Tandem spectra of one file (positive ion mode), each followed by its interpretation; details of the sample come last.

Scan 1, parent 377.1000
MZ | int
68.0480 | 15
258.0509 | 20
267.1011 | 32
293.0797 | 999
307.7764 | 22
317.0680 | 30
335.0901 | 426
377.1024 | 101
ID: C20H18NaO6+; most likely C20H18O6 as [M+Na]+. No structure assigned. RT = 44.4 min.
Candidates for C20H18O6 [M+Na]+, with the chance of each: Triacetyl resveratrol, CC(=O)Oc1ccc(C=Cc2cc(OC(C)=O)cc(OC(C)=O)c2)cc1 (30%) | [3-[(E)-2-(3,5-diacetyloxyphenyl)ethenyl]phenyl] acetate, CC(=O)Oc1cccc(C=Cc2cc(OC(C)=O)cc(OC(C)=O)c2)c1 (4%) | something else (66%)

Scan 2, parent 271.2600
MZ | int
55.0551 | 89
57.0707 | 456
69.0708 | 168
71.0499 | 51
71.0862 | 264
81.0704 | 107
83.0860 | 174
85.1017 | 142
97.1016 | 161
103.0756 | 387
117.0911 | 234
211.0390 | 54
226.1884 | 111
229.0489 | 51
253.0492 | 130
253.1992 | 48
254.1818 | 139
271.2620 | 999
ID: Low-mass fragments fit 71.0862 C5H11+, 71.0499 C4H7O+, 55.0551 C4H7+. No confident formula. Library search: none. RT = 44.2 min

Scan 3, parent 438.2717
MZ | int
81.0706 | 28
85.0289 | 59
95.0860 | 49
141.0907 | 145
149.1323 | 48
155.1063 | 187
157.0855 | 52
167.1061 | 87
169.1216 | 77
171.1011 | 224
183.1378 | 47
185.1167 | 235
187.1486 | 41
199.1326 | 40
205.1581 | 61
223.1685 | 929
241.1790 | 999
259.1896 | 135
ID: Ion formula probably C20H40NO9+. RT = 44.6 min.
Assigned peaks: 85.0289: C4H5O2+ | 95.0860: C7H11+ | 141.0907: C8H13O2+ | 149.1323: C11H17+ | 155.1063: C9H15O2+ | 157.0855: C8H13O3+ | 167.1061: C10H15O2+ | 169.1216: C10H17O2+ | 171.1011: C9H15O3+ | 183.1378: C11H19O2+ | 185.1167: C10H17O3+ | 187.1486: C14H19+ | 205.1581: C14H21O+ | 223.1685: C14H23O2+ | 241.1790: C14H25O3+ | 259.1896: C14H27O4+

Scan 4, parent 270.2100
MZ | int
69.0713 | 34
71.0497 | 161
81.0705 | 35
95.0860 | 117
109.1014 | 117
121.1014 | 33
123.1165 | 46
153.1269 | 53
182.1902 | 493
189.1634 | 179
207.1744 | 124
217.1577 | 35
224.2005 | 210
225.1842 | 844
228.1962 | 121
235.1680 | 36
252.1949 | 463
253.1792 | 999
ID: No confident formula. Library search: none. RT = 44.1 min

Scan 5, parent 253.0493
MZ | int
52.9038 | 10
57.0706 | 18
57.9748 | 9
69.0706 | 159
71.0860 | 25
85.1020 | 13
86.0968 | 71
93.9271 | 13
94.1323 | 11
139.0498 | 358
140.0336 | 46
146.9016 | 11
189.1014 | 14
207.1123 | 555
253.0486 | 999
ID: Low-mass fragments fit 139.0498 C6H7N2O2+, 86.0968 C5H12N+, 69.0706 C5H9+. No confident formula. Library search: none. RT = 43.3 min

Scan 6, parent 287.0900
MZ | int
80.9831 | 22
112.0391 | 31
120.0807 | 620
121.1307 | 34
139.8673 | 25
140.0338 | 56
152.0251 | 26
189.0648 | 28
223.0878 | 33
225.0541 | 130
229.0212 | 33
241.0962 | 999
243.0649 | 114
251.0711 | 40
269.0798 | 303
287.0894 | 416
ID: Losses from the precursor: H2O to 269.0798. Low-mass fragments fit 140.0338 C6H6NO3+, 120.0807 C8H10N+. Tentative formulas, best first: C11H16ClN4O3+, score 0.08. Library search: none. RT = 46.0 min

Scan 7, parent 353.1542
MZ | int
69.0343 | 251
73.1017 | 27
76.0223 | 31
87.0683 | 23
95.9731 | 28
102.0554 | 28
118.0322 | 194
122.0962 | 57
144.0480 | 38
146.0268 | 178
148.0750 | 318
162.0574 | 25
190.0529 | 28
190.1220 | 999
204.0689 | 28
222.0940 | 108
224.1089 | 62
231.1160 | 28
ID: Low-mass fragments fit 122.0962 C8H12N+. Tentative formulas, best first: C17H25N2O4S+, score 0.09. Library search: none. RT = 44.0 min

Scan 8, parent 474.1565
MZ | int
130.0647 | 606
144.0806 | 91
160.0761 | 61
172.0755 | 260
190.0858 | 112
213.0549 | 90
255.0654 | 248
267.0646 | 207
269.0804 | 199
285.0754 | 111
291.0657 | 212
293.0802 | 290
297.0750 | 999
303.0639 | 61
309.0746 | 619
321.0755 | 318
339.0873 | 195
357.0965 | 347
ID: Low-mass fragments fit 144.0806 C10H10N+, 130.0647 C9H8N+. Tentative formulas, best first: C27H24NO7+, score 0.15. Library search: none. RT = 45.6 min

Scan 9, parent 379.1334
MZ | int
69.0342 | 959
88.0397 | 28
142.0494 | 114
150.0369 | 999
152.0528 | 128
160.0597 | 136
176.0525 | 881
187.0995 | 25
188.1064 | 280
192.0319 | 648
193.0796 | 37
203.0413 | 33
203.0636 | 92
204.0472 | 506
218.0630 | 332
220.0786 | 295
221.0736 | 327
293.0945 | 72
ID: Ion formula probably C18H23N2O5S+. RT = 44.6 min.
Assigned peaks: 69.0342: C4H5O+ | 142.0494: C6H8NO3+ | 150.0369: C8H8NS+ | 152.0528: C8H10NS+ | 160.0597: C6H10NO4+ | 176.0525: C10H10NS+ | 188.1064: C12H14NO+ | 192.0319: C6H10NO4S+ | 203.0636: C11H11N2S+ | 204.0472: C11H10NOS+ | 218.0630: C12H12NOS+ | 220.0786: C12H14NOS+ | 221.0736: C11H13N2OS+ | 293.0945: C14H17N2O3S+

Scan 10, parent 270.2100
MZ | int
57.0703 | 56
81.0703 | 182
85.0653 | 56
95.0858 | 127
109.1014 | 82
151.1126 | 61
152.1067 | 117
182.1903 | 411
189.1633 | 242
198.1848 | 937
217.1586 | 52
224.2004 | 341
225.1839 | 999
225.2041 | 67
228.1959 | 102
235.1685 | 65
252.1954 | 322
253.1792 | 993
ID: Low-mass fragments fit 57.0703 C4H9+. No confident formula. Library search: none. RT = 45.1 min

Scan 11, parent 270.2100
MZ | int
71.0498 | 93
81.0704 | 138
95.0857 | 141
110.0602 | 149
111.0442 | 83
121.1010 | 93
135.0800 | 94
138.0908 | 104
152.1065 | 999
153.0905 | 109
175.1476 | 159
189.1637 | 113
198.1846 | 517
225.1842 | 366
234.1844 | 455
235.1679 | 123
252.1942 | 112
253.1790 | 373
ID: No confident formula. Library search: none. RT = 46.1 min

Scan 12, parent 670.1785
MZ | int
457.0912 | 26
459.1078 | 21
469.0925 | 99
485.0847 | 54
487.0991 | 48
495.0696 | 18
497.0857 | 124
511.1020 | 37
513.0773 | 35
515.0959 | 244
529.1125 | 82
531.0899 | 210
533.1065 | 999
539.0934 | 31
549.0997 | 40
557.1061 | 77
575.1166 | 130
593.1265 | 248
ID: C32H32NO15+; most likely C32H28O15 as [M+NH4]+. No structure assigned. RT = 43.3 min.
Candidates for C32H28O15 [M+NH4]+, with the chance of each: CC(=O)OC12CC(C(=O)c3c1cc1c(c3O)C(C)OC(CC(=O)O)C1)c1c(O)c3c(c(O)c12)C(=O)C(CC(O)CC(=O)O)=C(O)C3=O (17%) | something else (83%)
Assigned peaks: 487.0991: C27H19O9+ | 529.1125: C29H21O10+ | 533.1065: C28H21O11+ | 557.1061: C30H21O11+ | 575.1166: C30H23O12+ | 593.1265: C30H25O13+

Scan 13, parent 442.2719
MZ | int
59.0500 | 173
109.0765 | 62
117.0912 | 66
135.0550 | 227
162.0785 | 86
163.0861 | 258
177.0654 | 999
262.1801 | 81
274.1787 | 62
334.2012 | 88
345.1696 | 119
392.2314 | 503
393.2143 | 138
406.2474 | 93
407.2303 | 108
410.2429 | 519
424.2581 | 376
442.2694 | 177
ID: Ion formula probably C25H36N3O4+. RT = 45.6 min.
Assigned peaks: 59.0500: C3H7O+ | 109.0765: C6H9N2+ | 117.0912: C6H13O2+ | 135.0550: C7H7N2O+ | 163.0861: C9H11N2O+ | 177.0654: C9H9N2O2+ | 262.1801: C16H24NO2+ | 274.1787: C17H24NO2+ | 334.2012: C19H28NO4+ | 345.1696: C18H23N3O4+• | 392.2314: C24H30N3O2+ | 406.2474: C25H32N3O2+ | 407.2303: C25H31N2O3+ | 410.2429: C24H32N3O3+ | 424.2581: C25H34N3O3+ | 442.2694: C25H36N3O4+ (precursor)

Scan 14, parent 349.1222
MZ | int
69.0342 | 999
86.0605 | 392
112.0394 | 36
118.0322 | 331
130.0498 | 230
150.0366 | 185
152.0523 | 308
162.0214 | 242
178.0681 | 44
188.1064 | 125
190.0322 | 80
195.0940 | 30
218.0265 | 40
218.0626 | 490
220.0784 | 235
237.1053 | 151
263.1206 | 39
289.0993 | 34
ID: C17H21N2O4S+; most likely C17H20N2O4S as [M+H]+. No structure assigned. RT = 45.9 min.
Assigned peaks: 69.0342: C4H5O+ | 86.0605: C4H8NO+ | 118.0322: C4H8NOS+ | 130.0498: C5H8NO3+ | 150.0366: C8H8NS+ | 152.0523: C8H10NS+ | 162.0214: C5H8NO3S+ | 178.0681: C10H12NS+ | 188.1064: C12H14NO+ | 190.0322: C10H8NOS+ | 218.0265: C11H8NO2S+ | 218.0626: C12H12NOS+ | 220.0784: C12H14NOS+ | 237.1053: C12H17N2OS+

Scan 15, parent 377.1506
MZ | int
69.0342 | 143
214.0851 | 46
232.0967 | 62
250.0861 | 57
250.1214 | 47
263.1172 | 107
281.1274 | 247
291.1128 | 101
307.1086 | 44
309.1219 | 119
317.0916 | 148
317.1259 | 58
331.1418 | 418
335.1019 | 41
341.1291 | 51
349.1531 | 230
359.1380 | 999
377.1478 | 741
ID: C22H21N2O4+; most likely C22H20N2O4 as [M+H]+. No structure assigned. RT = 43.7 min.
Assigned peaks: 69.0342: C4H5O+ | 214.0851: C13H12NO2+ | 232.0967: C13H14NO3+ | 250.0861: C16H12NO2+ | 250.1214: C17H16NO+ | 263.1172: C17H15N2O+ | 281.1274: C17H17N2O2+ | 291.1128: C18H15N2O2+ | 307.1086: C18H15N2O3+ | 309.1219: C18H17N2O3+ | 317.0916: C19H13N2O3+ | 331.1418: C21H19N2O2+ | 335.1019: C19H15N2O4+ | 341.1291: C22H17N2O2+ | 349.1531: C21H21N2O3+ | 359.1380: C22H19N2O3+ | 377.1478: C22H21N2O4+ (precursor)

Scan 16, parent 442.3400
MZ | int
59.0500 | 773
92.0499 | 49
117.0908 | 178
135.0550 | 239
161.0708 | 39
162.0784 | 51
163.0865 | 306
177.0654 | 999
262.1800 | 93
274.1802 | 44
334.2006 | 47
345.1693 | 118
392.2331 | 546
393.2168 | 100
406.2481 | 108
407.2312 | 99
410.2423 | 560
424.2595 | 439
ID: Ion formula probably C21H48NO8+. This scan alone may not settle the call. Some main peaks are unassigned, so the spectrum may be mixed. RT = 45.4 min

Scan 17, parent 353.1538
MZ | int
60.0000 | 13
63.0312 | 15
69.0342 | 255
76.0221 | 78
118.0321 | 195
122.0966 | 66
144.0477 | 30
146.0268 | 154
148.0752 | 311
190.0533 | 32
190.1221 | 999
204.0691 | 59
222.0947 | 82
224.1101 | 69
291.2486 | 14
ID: Low-mass fragments fit 122.0966 C8H12N+, 69.0342 C4H5O+. Tentative formulas, best first: C17H25N2O4S+, score 0.19. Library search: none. RT = 44.7 min

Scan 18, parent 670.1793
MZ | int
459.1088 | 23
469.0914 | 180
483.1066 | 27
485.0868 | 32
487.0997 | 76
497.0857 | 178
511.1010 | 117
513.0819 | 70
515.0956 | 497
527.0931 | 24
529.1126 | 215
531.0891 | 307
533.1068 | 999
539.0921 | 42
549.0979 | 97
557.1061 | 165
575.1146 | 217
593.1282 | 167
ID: C32H32NO15+; most likely C32H28O15 as [M+NH4]+. No structure assigned. RT = 43.8 min.
Candidates for C32H28O15 [M+NH4]+, with the chance of each: CC(=O)OC12CC(C(=O)c3c1cc1c(c3O)C(C)OC(CC(=O)O)C1)c1c(O)c3c(c(O)c12)C(=O)C(CC(O)CC(=O)O)=C(O)C3=O (17%) | something else (83%)
Assigned peaks: 487.0997: C27H19O9+ | 511.1010: C29H19O9+ | 529.1126: C29H21O10+ | 533.1068: C28H21O11+ | 557.1061: C30H21O11+ | 575.1146: C30H23O12+ | 593.1282: C30H25O13+

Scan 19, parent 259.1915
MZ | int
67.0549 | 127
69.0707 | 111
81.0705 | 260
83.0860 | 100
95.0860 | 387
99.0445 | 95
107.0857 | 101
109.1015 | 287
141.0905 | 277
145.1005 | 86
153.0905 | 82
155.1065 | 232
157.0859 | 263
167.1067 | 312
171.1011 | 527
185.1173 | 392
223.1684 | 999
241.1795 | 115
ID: C14H27O4+; most likely C14H26O4 as [M+H]+. No structure assigned. RT = 44.0 min.
Assigned peaks: 67.0549: C5H7+ | 69.0707: C5H9+ | 81.0705: C6H9+ | 83.0860: C6H11+ | 95.0860: C7H11+ | 99.0445: C5H7O2+ | 107.0857: C8H11+ | 109.1015: C8H13+ | 141.0905: C8H13O2+ | 145.1005: C11H13+ | 155.1065: C9H15O2+ | 157.0859: C8H13O3+ | 171.1011: C9H15O3+ | 185.1173: C10H17O3+ | 223.1684: C14H23O2+ | 241.1795: C14H25O3+

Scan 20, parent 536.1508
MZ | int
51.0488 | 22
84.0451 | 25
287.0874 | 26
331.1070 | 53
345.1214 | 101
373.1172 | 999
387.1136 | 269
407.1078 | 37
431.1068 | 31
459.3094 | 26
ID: Ion formula probably C27H26N3O7S+. RT = 45.4 min.
Assigned peaks: 331.1070: C20H15N2O3+ | 345.1214: C21H17N2O3+ | 373.1172: C22H17N2O4+

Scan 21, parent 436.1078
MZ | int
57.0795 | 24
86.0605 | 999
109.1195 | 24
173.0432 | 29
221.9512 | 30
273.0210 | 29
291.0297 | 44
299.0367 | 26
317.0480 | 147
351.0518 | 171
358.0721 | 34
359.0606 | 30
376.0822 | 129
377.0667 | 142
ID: Ion formula probably C20H22NO8S+. RT = 44.3 min.
Assigned peaks: 86.0605: C4H8NO+ | 317.0480: C16H13O5S+ | 351.0518: C16H15O7S+ | 376.0822: C18H18NO6S+ | 377.0667: C18H17O7S+

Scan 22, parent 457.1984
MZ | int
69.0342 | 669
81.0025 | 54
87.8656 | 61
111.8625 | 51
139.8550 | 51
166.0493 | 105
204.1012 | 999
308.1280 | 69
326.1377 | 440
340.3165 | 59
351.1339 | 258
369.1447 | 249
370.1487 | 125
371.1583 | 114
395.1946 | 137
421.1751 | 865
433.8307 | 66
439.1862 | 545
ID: Losses from the precursor: H2O to 439.1862, 2 H2O to 421.1751. Low-mass fragments fit 69.0342 C4H5O+. Tentative formulas, best first: C24H29N2O7+, score 0.50. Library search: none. RT = 43.3 min

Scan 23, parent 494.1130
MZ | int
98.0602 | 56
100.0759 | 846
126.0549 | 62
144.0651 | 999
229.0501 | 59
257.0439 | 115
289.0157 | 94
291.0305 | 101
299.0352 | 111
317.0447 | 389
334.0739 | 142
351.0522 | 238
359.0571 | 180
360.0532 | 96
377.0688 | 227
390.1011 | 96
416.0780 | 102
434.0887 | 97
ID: C22H24NO10S+; most likely C22H23NO10S as [M+H]+. No structure assigned. RT = 46.2 min.
Assigned peaks: 98.0602: C5H8NO+ | 100.0759: C5H10NO+ | 126.0549: C6H8NO2+ | 144.0651: C6H10NO3+ | 229.0501: C13H9O4+ | 257.0439: C14H9O5+ | 289.0157: C14H9O5S+ | 291.0305: C14H11O5S+ | 299.0352: C16H11O4S+ | 334.0739: C16H16NO5S+ | 351.0522: C16H15O7S+ | 359.0571: C18H15O6S+ | 360.0532: C17H14NO6S+ | 377.0688: C18H17O7S+ | 390.1011: C19H20NO6S+ | 416.0780: C20H18NO7S+ | 434.0887: C20H20NO8S+

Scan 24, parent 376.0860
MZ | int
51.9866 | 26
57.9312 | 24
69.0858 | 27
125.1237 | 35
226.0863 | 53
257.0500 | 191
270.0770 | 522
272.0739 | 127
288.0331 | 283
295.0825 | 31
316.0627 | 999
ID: C18H18NO6S+; most likely C18H17NO6S as [M+H]+. No structure assigned. RT = 45.0 min.
Assigned peaks: 226.0863: C14H12NO2+ | 257.0500: C14H11NO2S+• | 270.0770: C15H12NO4+ | 272.0739: C15H14NO2S+ | 288.0331: C14H10NO4S+ | 316.0627: C16H14NO4S+

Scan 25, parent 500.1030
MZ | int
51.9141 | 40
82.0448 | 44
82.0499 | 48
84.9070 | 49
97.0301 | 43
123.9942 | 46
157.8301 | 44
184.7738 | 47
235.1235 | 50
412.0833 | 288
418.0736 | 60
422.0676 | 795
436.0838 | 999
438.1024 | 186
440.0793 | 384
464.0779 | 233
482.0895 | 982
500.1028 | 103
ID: Losses from the precursor: H2O to 482.0895, C2H4O2 to 440.0793. No confident formula. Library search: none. RT = 44.1 min

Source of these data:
Species: Streptomyces coelicolor
Acquired on: Diones UltiMate 3000
Study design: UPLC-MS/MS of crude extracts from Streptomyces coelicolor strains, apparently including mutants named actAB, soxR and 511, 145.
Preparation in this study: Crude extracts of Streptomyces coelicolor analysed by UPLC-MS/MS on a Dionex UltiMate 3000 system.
Title: Streptomyces data August 2019
Accession: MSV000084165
